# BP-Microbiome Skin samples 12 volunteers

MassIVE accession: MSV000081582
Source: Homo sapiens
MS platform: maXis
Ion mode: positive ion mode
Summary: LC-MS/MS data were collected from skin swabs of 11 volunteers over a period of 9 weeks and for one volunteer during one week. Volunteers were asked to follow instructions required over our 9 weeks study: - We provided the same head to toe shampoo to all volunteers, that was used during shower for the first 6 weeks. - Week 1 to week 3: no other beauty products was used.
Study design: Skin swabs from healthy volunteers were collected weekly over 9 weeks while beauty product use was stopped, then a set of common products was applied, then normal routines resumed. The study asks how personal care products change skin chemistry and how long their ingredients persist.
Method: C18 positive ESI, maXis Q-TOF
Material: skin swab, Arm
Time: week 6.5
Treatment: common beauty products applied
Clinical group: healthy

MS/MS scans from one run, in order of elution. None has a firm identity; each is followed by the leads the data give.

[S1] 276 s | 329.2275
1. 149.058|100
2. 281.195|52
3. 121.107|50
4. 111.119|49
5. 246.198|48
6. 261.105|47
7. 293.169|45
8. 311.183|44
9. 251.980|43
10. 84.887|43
No formula scored well. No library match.

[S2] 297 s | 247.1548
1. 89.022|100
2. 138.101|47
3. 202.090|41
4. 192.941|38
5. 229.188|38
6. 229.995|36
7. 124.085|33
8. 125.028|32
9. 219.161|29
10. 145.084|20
Losses from the precursor: CO to 219.161. Small ions: 89.022 C3H5O3+. No formula scored well. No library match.

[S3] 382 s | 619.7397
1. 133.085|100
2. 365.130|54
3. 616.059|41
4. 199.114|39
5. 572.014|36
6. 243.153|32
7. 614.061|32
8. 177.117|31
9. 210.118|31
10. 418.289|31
No formula scored well. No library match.

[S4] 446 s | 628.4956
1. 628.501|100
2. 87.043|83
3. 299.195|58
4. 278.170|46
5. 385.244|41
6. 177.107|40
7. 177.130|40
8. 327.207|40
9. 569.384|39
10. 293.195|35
Tentative composition C32H70NO10+. A better scan would help confirm this.

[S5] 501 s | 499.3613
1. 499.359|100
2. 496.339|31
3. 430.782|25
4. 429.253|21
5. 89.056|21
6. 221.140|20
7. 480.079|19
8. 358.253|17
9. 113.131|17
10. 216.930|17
Small ions: 113.131 C8H17+. No formula scored well. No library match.
